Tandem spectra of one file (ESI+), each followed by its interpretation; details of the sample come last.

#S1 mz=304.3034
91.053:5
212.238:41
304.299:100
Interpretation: Ion formula probably C21H38N+. Estimated probability 0.80. RT = 844 s.
Peaks: 91.053: C7H7+ | 212.238: C14H30N+ loss of C7H8 | 304.299: precursor

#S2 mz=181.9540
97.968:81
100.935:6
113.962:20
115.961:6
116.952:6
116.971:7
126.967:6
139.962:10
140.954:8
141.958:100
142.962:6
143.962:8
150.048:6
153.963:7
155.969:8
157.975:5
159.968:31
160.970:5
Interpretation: Reads as inorganic or metal-containing ion. Estimated probability 0.80. RT = 868 s

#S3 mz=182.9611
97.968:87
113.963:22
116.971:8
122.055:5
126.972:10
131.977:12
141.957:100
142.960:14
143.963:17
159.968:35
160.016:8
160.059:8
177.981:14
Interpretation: Reads as inorganic or metal-containing ion. Estimated probability 0.80. RT = 890 s

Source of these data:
Organism: Cyanobacteria
Mass spectrometer: maXis
Preparation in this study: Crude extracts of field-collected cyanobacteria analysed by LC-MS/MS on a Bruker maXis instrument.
Method: maXis LC-MS/MS
Material: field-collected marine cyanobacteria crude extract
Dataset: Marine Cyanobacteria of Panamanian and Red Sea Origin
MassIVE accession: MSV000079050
